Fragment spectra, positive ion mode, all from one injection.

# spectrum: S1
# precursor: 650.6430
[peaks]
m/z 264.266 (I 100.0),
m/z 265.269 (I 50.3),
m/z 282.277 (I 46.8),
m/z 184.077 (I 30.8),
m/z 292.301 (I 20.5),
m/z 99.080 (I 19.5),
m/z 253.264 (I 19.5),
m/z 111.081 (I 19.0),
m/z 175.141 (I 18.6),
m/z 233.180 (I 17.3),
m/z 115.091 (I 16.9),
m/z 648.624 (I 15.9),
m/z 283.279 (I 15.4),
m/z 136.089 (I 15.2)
Tentative composition C42H84NO3+. It comes off at 9.5 min.

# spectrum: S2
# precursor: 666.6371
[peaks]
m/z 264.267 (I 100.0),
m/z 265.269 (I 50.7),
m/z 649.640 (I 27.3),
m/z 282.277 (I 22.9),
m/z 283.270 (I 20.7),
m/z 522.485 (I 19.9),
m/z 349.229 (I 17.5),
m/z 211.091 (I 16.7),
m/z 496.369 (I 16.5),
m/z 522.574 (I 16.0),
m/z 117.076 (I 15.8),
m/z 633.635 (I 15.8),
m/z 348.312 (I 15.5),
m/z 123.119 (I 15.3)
The ion is C42H84NO4+. This scan alone may not settle the call. It comes off at 9.7 min.

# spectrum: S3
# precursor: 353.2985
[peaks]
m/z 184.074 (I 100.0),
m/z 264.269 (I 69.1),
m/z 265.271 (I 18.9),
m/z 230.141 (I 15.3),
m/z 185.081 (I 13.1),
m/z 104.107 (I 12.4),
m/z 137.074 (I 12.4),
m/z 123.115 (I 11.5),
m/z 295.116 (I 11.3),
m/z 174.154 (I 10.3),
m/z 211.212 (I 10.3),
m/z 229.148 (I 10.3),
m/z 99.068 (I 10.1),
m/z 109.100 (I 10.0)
Small ions: 104.107 C5H14NO+. It comes off at 9.7 min.

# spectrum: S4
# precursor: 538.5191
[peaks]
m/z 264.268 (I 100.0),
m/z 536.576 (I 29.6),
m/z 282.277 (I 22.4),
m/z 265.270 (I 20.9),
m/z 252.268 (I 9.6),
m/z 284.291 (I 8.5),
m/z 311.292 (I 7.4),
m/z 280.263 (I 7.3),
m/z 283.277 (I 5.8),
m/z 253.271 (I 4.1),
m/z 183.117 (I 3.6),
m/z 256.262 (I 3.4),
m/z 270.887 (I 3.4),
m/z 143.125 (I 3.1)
Ranked ion formulas (unconfirmed): C34H68NO3+ (33% of fragment height). The first would be C34H67NO3 as [M+H]+. Under C34H68NO3+: fragments: 280.263 C18H34NO+, 264.268 C18H34N+, 252.268 C17H34N+. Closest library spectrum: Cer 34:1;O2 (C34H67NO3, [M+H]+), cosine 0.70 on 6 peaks; too weak to name it. It comes off at 9.8 min.

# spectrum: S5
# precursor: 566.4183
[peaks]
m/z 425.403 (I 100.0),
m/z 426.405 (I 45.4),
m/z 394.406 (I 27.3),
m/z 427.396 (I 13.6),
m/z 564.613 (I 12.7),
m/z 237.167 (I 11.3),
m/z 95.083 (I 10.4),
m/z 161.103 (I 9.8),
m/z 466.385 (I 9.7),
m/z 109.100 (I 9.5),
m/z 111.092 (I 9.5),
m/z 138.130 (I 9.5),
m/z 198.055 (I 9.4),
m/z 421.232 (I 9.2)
The ion is C29H61NO7P+. This scan alone may not settle the call. It comes off at 9.9 min.

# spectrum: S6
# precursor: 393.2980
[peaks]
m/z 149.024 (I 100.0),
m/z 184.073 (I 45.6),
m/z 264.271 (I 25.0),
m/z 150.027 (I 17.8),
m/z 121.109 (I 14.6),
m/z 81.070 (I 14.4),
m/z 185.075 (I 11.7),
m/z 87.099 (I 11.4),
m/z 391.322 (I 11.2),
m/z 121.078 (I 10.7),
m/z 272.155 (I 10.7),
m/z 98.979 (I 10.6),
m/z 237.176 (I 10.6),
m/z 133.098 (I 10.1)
Small ions: 81.070 C6H9+. It comes off at 10.0 min.

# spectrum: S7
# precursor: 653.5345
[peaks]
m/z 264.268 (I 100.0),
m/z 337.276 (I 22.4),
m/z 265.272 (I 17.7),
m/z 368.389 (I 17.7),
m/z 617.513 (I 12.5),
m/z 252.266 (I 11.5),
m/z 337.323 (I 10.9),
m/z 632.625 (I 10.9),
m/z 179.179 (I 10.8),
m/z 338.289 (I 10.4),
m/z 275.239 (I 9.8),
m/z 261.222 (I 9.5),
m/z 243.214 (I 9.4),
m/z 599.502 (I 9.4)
Tentative composition C39H73O7+. This scan alone may not settle the call. Much of the strong signal is not assigned to this ion. It comes off at 10.0 min.

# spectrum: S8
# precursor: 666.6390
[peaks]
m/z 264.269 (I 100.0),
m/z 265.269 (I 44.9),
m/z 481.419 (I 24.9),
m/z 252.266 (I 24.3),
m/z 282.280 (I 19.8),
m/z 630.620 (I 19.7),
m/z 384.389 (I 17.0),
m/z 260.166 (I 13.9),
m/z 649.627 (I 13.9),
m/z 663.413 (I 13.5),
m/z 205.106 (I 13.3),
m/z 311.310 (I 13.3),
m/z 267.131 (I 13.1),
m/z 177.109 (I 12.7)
Probably Cer 42:1;O3, C42H83NO4, as [M+H]+. It comes off at 10.2 min.

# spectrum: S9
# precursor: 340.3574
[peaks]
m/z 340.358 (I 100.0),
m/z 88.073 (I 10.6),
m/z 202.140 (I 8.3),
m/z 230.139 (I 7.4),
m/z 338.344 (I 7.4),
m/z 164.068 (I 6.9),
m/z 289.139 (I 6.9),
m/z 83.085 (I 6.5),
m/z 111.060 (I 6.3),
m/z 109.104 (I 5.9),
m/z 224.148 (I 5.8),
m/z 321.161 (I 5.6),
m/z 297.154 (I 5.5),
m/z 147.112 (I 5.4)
Tentative composition C22H46NO+. It comes off at 10.3 min.

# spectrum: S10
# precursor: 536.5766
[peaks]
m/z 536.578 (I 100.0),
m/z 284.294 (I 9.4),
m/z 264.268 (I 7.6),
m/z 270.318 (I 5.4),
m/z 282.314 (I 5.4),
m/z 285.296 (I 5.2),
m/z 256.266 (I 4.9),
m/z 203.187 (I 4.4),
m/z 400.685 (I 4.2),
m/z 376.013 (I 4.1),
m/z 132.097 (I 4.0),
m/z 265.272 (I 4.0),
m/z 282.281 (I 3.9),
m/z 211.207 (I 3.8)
Tentative composition C36H74NO+. It comes off at 10.3 min.

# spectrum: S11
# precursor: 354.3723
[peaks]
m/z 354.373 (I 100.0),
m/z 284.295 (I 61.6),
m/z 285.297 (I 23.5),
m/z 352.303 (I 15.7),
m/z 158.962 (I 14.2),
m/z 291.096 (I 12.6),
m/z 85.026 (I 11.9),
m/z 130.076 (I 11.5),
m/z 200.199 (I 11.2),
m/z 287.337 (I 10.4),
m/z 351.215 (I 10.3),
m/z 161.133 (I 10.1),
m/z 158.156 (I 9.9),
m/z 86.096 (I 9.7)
C23H48NO+; most likely C23H47NO as [M+H]+. No structure assigned. It comes off at 10.4 min.

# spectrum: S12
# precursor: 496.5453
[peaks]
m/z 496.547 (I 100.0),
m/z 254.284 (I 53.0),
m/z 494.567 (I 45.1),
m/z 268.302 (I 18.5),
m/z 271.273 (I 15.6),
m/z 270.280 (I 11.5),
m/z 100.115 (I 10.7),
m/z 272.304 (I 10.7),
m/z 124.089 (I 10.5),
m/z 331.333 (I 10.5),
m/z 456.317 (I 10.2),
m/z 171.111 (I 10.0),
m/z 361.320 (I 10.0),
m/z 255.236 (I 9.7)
Tentative composition C33H70NO+. It comes off at 10.7 min.

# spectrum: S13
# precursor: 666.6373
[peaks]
m/z 264.269 (I 100.0) C18H34N+,
m/z 282.279 (I 26.8) C18H36NO+,
m/z 648.626 (I 18.0),
m/z 252.268 (I 17.7) C17H34N+,
m/z 311.292 (I 15.1),
m/z 265.274 (I 14.2),
m/z 109.100 (I 12.4),
m/z 536.567 (I 11.7),
m/z 537.580 (I 11.7),
m/z 111.121 (I 10.6),
m/z 191.856 (I 10.6),
m/z 274.264 (I 9.8),
m/z 649.625 (I 9.2),
m/z 231.178 (I 8.9)
Probably Cer 42:1;O3, C42H83NO4, as [M+H]+. Confidence 0.75. It comes off at 10.8 min.

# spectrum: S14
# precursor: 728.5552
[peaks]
m/z 184.073 (I 100.0),
m/z 589.512 (I 36.4),
m/z 337.272 (I 31.9),
m/z 339.288 (I 15.0),
m/z 586.526 (I 14.8),
m/z 125.001 (I 14.4),
m/z 726.638 (I 12.1),
m/z 338.275 (I 10.6),
m/z 585.527 (I 9.6) C39H69O3+,
m/z 227.199 (I 9.5),
m/z 587.540 (I 9.1) C39H71O3+,
m/z 123.114 (I 7.4),
m/z 281.250 (I 7.4),
m/z 516.425 (I 7.3)
Tentative composition C41H79NO7P+. This scan alone may not settle the call. Confidence 0.52. It comes off at 10.8 min.

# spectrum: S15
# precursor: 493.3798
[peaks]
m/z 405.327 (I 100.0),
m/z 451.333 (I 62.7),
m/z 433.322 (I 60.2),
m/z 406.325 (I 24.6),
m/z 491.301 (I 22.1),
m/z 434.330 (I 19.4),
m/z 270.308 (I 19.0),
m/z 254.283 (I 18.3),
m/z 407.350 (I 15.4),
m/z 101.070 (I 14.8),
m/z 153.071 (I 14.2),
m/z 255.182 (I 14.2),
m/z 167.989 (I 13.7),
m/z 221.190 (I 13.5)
Neutral losses: C3H6 to 451.333. Small ions: 153.071 C12H9+, 101.070 C4H9N2O+. Ranked ion formulas (unconfirmed): C32H49N2O2+ (62% of fragment height). It comes off at 10.9 min.

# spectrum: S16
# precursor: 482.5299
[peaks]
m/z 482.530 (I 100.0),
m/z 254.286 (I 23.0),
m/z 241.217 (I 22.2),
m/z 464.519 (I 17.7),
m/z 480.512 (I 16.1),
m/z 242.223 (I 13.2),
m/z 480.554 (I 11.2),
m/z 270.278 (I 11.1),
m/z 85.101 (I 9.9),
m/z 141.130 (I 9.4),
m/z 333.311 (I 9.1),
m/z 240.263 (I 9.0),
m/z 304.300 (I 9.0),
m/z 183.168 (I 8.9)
The ion is C32H68NO+. This scan alone may not settle the call. It comes off at 11.0 min.

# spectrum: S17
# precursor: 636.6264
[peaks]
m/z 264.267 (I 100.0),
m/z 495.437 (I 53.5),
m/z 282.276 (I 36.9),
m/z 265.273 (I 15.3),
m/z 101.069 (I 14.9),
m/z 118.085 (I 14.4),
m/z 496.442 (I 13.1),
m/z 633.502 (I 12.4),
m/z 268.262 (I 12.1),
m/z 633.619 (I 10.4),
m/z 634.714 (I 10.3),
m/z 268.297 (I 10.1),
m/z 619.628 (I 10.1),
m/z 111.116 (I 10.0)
Tentative composition C41H82NO3+. It comes off at 11.0 min.

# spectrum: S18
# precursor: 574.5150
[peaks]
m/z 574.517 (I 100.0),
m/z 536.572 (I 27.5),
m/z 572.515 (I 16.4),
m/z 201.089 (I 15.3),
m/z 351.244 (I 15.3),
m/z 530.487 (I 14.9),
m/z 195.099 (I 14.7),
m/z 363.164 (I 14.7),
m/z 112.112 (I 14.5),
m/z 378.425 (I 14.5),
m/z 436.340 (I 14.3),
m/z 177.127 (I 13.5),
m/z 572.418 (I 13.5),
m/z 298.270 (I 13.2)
Tentative composition C35H69NNaO3+. This ion alone may not settle the call. It comes off at 11.0 min.

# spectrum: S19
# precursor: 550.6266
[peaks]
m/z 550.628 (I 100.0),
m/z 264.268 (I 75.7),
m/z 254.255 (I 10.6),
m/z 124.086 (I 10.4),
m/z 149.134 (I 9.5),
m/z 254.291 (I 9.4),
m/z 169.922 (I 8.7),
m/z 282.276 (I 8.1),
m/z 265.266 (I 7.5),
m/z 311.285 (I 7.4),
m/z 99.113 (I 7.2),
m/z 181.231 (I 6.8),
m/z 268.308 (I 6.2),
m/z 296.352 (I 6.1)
Tentative composition C38H80N+. This scan alone may not settle the call. It comes off at 11.2 min.

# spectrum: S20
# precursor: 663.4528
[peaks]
m/z 495.265 (I 100.0) C30H40O4P+,
m/z 551.327 (I 65.0) C34H48O4P+,
m/z 607.391 (I 48.8) C38H56O4P+ (loss of C4H8),
m/z 552.337 (I 35.5) C34H49O4P+•,
m/z 496.269 (I 25.0),
m/z 663.453 (I 20.2) precursor,
m/z 439.206 (I 17.5) C26H32O4P+,
m/z 608.392 (I 17.1),
m/z 440.209 (I 10.7),
m/z 497.271 (I 8.6),
m/z 264.267 (I 8.6),
m/z 660.561 (I 6.9),
m/z 521.453 (I 6.5),
m/z 282.279 (I 6.1)
Likely Tris(2,4-di-tert-butylphenyl)phosphate, CC(C)(C)c1ccc(OP(=O)(Oc2ccc(C(C)(C)C)cc2C(C)(C)C)Oc2ccc(C(C)(C)C)cc2C(C)(C)C)c(C(C)(C)C)c1 (C42H63O4P, [M+H]+). Confidence 0.80. It comes off at 11.5 min.
Chance of each structure for C42H63O4P [M+H]+: 80% Tris(2,4-di-tert-butylphenyl)phosphate, CC(C)(C)c1ccc(OP(=O)(Oc2ccc(C(C)(C)C)cc2C(C)(C)C)Oc2ccc(C(C)(C)C)cc2C(C)(C)C)c(C(C)(C)C)c1 | 20% none of these

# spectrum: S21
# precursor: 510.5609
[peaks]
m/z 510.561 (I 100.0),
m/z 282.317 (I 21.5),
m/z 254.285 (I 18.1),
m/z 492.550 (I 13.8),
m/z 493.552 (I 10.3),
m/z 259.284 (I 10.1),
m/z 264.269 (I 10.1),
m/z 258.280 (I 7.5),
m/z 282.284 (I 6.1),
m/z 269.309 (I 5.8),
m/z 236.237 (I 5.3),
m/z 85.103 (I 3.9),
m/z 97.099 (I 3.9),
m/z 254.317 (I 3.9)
Tentative composition C34H72NO+. It comes off at 11.8 min.

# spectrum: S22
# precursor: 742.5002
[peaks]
m/z 184.073 (I 100.0),
m/z 685.436 (I 52.1) C36H64NO9P+•,
m/z 603.538 (I 35.6) C39H71O4+,
m/z 600.508 (I 34.6),
m/z 663.449 (I 31.3),
m/z 601.519 (I 30.0) C39H69O4+,
m/z 607.390 (I 29.3),
m/z 599.499 (I 21.2),
m/z 559.466 (I 14.9),
m/z 604.539 (I 14.9),
m/z 227.208 (I 14.7),
m/z 263.234 (I 13.9),
m/z 95.085 (I 12.5) C7H11+,
m/z 113.059 (I 12.3) C6H9O2+
Tentative composition C40H73NO9P+. This scan alone may not settle the call. Confidence 0.71. It comes off at 11.8 min.

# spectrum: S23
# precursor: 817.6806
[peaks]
m/z 184.074 (I 100.0),
m/z 152.082 (I 12.8),
m/z 185.075 (I 11.6),
m/z 186.079 (I 8.2),
m/z 156.134 (I 7.3),
m/z 153.104 (I 5.3),
m/z 634.586 (I 5.0),
m/z 154.100 (I 4.9),
m/z 815.718 (I 4.8),
m/z 152.107 (I 4.6) C9H14NO+,
m/z 111.115 (I 4.5),
m/z 114.104 (I 4.3),
m/z 158.096 (I 4.3) C11H12N+,
m/z 426.260 (I 4.3) C19H41NO7P+
Tentatively the lipid PC O-38:2 (C46H90NO7P, [M+NH4]+). Confidence 0.58. It comes off at 11.9 min.

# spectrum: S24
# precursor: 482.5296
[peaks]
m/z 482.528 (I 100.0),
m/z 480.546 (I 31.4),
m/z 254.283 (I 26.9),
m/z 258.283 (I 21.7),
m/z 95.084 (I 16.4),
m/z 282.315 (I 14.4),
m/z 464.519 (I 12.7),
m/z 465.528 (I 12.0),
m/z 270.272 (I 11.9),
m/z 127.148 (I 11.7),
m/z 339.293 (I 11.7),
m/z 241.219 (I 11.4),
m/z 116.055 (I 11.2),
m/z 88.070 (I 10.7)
The ion is C32H68NO+. This scan alone may not settle the call. It comes off at 12.0 min.

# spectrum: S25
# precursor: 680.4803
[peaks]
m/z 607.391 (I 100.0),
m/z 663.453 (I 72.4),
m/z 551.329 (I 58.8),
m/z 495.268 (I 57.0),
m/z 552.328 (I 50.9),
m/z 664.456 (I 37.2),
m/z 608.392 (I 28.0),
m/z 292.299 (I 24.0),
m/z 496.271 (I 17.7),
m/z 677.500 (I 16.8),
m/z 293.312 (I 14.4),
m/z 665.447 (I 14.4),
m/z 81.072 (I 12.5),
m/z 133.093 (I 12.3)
Likely Tris(2,4-di-tert-butylphenyl)phosphate, CC(C)(C)c1ccc(OP(=O)(Oc2ccc(C(C)(C)C)cc2C(C)(C)C)Oc2ccc(C(C)(C)C)cc2C(C)(C)C)c(C(C)(C)C)c1 (C42H63O4P, [M+NH4]+). It comes off at 12.2 min.

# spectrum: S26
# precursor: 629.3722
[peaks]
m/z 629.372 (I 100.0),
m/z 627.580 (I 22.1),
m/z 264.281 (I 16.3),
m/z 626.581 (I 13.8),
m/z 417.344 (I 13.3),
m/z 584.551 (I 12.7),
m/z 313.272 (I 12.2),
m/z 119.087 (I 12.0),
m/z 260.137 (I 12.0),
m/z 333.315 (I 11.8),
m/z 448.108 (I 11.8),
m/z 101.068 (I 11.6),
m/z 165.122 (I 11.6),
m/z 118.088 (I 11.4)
Tentative composition C38H55NaO4P+. This ion alone may not settle the call. It comes off at 12.2 min.

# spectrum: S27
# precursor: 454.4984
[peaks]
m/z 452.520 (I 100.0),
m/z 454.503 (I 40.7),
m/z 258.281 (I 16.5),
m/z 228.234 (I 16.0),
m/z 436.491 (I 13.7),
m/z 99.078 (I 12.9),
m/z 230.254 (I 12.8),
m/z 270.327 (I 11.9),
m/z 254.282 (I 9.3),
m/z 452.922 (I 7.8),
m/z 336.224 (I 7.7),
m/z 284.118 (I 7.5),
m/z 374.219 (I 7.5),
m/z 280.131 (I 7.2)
Tentative composition C30H64NO+. It comes off at 12.2 min.

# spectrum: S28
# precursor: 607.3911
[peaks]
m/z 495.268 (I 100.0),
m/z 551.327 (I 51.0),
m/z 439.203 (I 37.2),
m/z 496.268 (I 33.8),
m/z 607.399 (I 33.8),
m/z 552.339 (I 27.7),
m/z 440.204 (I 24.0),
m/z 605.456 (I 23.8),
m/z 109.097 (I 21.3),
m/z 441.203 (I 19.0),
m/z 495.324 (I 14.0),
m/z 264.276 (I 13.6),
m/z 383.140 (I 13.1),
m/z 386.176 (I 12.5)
Tentative composition C38H56O4P+. It comes off at 12.3 min.

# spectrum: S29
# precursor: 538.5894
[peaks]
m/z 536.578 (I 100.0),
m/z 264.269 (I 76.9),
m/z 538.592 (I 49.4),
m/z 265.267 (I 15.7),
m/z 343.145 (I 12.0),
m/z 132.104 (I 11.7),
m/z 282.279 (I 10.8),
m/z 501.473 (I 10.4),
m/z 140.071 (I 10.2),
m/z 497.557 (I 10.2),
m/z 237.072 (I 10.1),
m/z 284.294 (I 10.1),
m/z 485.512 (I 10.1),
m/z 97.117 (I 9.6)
Ranked ion formulas (unconfirmed): C36H76NO+ (41% of fragment height). The first would be C36H75NO as [M+H]+. It comes off at 12.4 min.

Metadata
Sample origin: Homo sapiens sputum microbiota with fermented food microbes
Mass spectrometer: maXis
Material: cystic fibrosis sputum
Treatment: co-culture with fermented food FF13
Dataset: CF Sputum vs. Food
Accession: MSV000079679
